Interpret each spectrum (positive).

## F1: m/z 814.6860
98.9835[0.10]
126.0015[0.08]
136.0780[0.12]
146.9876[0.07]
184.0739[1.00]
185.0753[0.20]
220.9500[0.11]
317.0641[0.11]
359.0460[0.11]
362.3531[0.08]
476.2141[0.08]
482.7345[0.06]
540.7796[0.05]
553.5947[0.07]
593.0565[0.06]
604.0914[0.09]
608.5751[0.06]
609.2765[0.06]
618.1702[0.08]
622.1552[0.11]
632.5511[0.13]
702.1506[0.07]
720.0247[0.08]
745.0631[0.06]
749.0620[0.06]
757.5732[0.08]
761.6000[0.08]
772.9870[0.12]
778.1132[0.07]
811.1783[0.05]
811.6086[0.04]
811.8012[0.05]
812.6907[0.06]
C46H93N3O6P+; most likely C46H89N2O6P as [M+NH4]+. No structure assigned. (p = 0.74). RT = 11.0 min.
Fragment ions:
98.9835 H4O4P+
553.5947 C37H77O2+
608.5751 C37H74N3O3+

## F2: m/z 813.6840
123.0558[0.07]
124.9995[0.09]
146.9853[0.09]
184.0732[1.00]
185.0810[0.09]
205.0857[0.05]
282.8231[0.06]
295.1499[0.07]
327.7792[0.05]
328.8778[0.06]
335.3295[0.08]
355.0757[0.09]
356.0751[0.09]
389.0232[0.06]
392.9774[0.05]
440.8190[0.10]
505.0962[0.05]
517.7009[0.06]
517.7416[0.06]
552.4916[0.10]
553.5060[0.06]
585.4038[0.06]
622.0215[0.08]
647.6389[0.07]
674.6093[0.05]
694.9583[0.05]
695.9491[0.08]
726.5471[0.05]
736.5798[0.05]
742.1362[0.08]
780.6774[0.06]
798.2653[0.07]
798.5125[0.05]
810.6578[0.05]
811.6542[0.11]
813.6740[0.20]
C47H94N2O6P+; most likely C47H93N2O6P as [M+H]+. No structure assigned. (p = 0.74). RT = 11.3 min.
Fragment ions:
146.9853 C4H4O4P+
205.0857 C12H13O3+
335.3295 C23H43O+
813.6740 C47H94N2O6P+ (precursor)

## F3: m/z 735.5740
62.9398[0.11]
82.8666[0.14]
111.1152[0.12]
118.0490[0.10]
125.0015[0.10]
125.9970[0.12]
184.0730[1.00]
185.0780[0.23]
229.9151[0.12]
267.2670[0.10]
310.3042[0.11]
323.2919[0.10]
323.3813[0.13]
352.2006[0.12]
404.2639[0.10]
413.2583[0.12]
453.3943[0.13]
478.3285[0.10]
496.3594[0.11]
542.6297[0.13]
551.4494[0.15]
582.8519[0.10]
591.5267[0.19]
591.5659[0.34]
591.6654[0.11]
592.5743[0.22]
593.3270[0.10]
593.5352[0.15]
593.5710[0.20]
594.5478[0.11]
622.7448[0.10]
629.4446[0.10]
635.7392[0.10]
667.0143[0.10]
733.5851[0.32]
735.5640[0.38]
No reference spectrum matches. Formula: undetermined. Mass differences fit C2H8NO4P to 594.5478. By mass alone: 118.0490 C4H8NO3+, 111.1152 C8H15+. RT = 12.3 min

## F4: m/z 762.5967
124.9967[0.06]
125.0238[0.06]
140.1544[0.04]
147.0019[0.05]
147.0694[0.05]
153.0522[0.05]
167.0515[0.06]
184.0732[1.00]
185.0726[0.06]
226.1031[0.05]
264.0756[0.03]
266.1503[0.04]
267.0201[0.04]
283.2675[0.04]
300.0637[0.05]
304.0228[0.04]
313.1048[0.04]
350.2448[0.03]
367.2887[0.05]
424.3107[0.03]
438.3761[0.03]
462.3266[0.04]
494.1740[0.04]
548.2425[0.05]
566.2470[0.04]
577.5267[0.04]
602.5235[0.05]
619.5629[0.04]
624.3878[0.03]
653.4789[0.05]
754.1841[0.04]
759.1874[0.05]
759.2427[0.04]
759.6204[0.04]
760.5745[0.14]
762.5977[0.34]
Probably PC 34:0, C42H84NO8P, as [M+H]+. (p = 0.74). RT = 12.4 min.
Fragment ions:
125.0238 C6H5O3+
602.5235 C35H73NO4P+
762.5977 C42H85NO8P+ (precursor)

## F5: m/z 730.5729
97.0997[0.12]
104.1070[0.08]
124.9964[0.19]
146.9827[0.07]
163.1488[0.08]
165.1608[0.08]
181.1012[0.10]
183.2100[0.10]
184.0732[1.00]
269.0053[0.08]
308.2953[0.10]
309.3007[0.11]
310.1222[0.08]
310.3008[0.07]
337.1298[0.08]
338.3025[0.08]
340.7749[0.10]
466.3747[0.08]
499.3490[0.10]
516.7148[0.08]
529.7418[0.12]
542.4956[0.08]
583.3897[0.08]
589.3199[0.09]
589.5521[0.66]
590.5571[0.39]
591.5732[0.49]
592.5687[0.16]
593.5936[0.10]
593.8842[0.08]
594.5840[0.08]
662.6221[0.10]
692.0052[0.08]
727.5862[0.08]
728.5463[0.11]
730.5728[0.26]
Best ion formula, uncertain: C41H81NO7P+. (p = 0.61). RT = 12.7 min.
Fragment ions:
97.0997 C7H13+
104.1070 C5H14NO+
146.9827 C4H4O4P+
163.1488 C12H19+
181.1012 C14H13+
183.2100 C13H27+
308.2953 C20H38NO+
338.3025 C21H40NO2+
589.5521 C39H73O3+
590.5571 C35H77NO3P+
591.5732 C39H75O3+
592.5687 C38H74NO3+
594.5840 C38H76NO3+
730.5728 C41H81NO7P+ (precursor)

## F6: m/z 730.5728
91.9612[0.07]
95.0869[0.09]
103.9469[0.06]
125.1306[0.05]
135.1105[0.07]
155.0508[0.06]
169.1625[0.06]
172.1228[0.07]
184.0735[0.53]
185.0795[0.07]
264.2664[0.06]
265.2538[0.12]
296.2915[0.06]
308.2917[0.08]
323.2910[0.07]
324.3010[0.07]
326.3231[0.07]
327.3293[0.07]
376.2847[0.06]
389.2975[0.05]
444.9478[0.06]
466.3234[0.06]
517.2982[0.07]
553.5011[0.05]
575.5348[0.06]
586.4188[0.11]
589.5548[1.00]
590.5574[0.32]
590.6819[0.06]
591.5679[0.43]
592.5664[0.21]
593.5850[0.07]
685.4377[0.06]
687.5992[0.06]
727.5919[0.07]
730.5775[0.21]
Best ion formula, uncertain: C41H81NO7P+. Class: Glycerophospholipids. (p = 0.80). RT = 13.0 min.
Fragment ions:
95.0869 C7H11+
125.1306 C9H17+
264.2664 C18H34N+
265.2538 C18H33O+
296.2915 C19H38NO+
308.2917 C20H38NO+
323.2910 C21H39O2+
376.2847 C23H38NO3+
466.3234 C23H49NO6P+
553.5011 C38H65O2+
586.4188 C32H61NO6P+
589.5548 C39H73O3+
592.5664 C38H74NO3+
593.5850 C39H77O3+
730.5775 C41H81NO7P+ (precursor)

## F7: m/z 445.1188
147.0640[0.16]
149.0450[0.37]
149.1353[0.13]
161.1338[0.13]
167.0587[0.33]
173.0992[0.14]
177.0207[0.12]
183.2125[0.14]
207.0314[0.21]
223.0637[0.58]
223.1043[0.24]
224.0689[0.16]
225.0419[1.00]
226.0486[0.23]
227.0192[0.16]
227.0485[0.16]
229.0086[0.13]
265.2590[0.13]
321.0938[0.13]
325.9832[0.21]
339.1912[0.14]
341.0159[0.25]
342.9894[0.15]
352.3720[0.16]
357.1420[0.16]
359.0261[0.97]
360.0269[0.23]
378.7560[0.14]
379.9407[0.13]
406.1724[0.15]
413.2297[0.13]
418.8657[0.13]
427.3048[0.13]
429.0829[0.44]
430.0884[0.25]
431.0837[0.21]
Likely siloxane background ion. A better scan would help confirm this. (p = 0.84). RT = 13.1 min

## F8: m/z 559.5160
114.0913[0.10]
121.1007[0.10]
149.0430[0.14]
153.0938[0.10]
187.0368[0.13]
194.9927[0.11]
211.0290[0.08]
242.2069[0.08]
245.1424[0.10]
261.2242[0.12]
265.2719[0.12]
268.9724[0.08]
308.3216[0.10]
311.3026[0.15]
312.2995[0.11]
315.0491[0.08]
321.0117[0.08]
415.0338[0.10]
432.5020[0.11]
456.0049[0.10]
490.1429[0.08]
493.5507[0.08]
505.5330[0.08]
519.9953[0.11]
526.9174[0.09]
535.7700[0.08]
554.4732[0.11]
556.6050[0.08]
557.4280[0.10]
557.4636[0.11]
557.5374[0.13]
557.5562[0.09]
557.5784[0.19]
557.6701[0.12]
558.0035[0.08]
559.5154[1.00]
Best ion formula, uncertain: C34H68N2NaO2+. This ion alone may not settle the call. RT = 13.4 min

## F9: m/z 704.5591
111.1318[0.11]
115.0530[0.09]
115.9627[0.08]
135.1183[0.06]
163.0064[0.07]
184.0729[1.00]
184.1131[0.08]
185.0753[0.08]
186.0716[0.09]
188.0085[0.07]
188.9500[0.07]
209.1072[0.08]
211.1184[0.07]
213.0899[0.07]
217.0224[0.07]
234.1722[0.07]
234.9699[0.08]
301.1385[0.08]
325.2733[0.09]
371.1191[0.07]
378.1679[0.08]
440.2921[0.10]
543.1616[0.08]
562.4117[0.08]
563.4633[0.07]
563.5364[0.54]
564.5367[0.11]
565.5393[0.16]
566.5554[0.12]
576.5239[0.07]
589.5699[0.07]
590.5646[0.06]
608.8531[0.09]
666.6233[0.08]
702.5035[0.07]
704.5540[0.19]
Best ion formula, uncertain: C39H79NO7P+. (p = 0.55). RT = 13.5 min.
Fragment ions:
115.0530 C9H7+
135.1183 C10H15+
184.1131 C13H14N+
188.0085 C6H7NO4P+
234.1722 C11H24NO4+
301.1385 C11H26O7P+
325.2733 C20H37O3+
563.5364 C37H71O3+
564.5367 C36H70NO3+
589.5699 C36H78O3P+
590.5646 C35H77NO3P+
704.5540 C39H79NO7P+ (precursor)

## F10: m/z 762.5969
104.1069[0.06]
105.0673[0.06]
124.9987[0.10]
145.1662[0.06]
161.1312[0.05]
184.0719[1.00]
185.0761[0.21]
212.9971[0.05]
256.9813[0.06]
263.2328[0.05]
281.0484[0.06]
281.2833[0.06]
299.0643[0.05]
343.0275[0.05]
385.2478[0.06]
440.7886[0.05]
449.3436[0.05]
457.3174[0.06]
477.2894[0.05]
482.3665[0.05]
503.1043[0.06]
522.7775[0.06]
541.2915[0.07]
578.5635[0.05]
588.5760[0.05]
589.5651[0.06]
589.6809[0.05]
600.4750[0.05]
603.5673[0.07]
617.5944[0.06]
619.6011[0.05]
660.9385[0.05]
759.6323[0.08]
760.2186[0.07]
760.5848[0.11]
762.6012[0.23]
Tentatively the lipid PC 34:0 (C42H84NO8P, [M+H]+). (p = 0.57). RT = 13.5 min.
Fragment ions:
104.1069 C5H14NO+
124.9987 C2H6O4P+
161.1312 C12H17+
281.2833 C19H37O+
578.5635 C41H72N+
589.5651 C36H78O3P+
617.5944 C38H82O3P+
619.6011 C41H79O3+
762.6012 C42H85NO8P+ (precursor)

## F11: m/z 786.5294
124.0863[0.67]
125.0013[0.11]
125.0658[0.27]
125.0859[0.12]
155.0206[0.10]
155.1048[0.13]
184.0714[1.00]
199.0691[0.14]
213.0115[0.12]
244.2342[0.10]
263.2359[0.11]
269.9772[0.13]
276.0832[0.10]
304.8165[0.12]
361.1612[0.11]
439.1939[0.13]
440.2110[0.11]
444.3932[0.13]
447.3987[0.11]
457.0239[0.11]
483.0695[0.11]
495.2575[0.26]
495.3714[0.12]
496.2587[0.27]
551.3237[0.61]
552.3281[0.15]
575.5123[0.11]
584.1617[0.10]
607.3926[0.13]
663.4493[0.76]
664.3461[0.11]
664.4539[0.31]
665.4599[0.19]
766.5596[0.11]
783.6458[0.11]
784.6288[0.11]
Best ion formula, uncertain: C42H77NO10P+. (p = 0.57). RT = 13.8 min.
Fragment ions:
125.0013 C2H6O4P+
155.1048 C9H15O2+
263.2359 C18H31O+
269.9772 C9H5NO7P+
495.3714 C29H51O6+
607.3926 C31H60O9P+

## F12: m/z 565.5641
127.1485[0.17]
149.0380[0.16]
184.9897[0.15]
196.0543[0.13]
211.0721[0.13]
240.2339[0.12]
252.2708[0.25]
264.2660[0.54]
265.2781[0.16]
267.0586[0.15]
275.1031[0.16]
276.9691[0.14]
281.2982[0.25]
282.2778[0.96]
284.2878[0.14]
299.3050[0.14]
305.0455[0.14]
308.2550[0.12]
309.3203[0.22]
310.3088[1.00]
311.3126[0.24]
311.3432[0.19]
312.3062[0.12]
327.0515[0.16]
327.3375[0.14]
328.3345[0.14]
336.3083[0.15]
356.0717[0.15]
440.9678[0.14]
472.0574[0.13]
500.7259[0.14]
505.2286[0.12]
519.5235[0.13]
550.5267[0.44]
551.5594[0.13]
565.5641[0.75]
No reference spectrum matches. Formula: undetermined. Mass differences fit C2H6O to 519.5235. By mass alone: 127.1485 C9H19+. RT = 13.9 min

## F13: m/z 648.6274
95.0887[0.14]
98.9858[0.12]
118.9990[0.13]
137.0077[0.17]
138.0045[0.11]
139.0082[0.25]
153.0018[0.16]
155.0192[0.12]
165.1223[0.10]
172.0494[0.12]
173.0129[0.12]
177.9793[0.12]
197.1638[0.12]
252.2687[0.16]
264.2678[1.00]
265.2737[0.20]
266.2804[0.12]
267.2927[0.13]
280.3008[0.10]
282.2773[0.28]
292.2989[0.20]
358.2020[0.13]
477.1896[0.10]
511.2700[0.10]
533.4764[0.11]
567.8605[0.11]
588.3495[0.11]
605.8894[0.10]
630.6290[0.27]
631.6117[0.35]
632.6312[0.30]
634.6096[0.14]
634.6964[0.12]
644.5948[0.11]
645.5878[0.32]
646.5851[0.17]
Best ion formula, uncertain: C42H82NO3+. A better scan would help confirm this. Some main peaks are unassigned, so the spectrum may be mixed. RT = 14.1 min

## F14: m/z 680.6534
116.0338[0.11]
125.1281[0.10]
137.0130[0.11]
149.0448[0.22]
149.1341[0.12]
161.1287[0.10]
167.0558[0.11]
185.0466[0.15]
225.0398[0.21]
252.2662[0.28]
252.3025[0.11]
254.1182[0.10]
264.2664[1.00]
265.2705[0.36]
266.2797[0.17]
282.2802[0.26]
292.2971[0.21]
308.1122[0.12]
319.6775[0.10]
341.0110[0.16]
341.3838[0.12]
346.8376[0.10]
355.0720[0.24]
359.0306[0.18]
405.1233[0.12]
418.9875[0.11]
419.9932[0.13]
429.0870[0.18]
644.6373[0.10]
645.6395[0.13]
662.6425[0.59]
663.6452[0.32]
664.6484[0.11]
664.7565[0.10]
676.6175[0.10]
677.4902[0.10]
Probably Cer 43:1;O3, C43H85NO4, as [M+H]+. RT = 14.2 min

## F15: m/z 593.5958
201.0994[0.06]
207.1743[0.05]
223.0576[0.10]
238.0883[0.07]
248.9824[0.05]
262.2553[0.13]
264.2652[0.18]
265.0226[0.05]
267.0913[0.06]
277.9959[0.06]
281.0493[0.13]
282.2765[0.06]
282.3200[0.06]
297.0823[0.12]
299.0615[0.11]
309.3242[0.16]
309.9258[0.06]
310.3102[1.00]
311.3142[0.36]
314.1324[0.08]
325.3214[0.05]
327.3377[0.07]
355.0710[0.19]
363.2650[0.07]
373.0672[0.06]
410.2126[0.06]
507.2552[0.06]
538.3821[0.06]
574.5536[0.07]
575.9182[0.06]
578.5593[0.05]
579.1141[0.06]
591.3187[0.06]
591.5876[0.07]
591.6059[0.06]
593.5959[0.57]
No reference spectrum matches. Ranked ion formulas (unconfirmed): C38H77N2O2+ (score 0.20, explains 67%). RT = 14.4 min

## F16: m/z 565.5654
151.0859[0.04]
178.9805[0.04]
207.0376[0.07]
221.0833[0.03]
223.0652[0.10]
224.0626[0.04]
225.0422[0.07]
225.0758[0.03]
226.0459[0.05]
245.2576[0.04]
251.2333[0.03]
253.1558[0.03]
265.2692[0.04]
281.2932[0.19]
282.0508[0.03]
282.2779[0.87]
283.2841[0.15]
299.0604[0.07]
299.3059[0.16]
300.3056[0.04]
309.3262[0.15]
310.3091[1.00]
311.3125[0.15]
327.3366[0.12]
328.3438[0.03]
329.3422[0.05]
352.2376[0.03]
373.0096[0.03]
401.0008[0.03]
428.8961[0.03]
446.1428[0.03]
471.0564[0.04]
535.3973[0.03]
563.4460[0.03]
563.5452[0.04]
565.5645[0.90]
Likely N-[2-(hexadecanoylamino)ethyl]octadecanamide, CCCCCCCCCCCCCCCCCC(=O)NCCNC(=O)CCCCCCCCCCCCCCC or a close isomer (C36H72N2O2, [M+H]+). (p = 0.71). RT = 14.4 min.
Ranked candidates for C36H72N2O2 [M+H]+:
N-[2-(hexadecanoylamino)ethyl]octadecanamide, CCCCCCCCCCCCCCCCCC(=O)NCCNC(=O)CCCCCCCCCCCCCCC (0.71)
none of these (0.29)
Fragment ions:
281.2932 C18H37N2+
282.2779 C18H36NO+
299.3059 C18H39N2O+
309.3262 C20H41N2+
310.3091 C20H40NO+
327.3366 C20H43N2O+
329.3422 C21H45O2+
565.5645 C36H73N2O2+ (precursor)

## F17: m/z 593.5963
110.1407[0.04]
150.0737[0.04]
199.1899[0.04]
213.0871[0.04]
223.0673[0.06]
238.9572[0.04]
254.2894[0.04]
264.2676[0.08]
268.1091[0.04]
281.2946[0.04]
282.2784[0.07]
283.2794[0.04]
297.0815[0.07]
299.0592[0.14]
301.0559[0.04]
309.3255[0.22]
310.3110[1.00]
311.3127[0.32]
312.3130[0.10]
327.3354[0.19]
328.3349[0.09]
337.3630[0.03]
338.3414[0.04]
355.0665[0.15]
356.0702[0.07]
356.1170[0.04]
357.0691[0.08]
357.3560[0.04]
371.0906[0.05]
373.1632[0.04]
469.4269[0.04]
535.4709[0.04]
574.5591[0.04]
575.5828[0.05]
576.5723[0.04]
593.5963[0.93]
Best ion formula, uncertain: C38H77N2O2+. (p = 0.57). RT = 14.5 min.
Ranked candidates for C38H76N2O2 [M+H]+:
CCCCCCCCCCCCCCCCCC(=O)NCCNC(=O)CCCCCCCCCCCCCCCCC (0.45)
none of these (0.55)
Fragment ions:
264.2676 C18H34N+
282.2784 C18H36NO+
309.3255 C20H41N2+
310.3110 C20H40NO+
327.3354 C20H43N2O+
338.3414 C22H44NO+
575.5828 C38H75N2O+
593.5963 C38H77N2O2+ (precursor)

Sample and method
Source given for the study: mixed oral bacterial isolates
Mass spectrometer: maXis
This injection: material: biofilm extract; medium: SHI medium with sucrose
Project: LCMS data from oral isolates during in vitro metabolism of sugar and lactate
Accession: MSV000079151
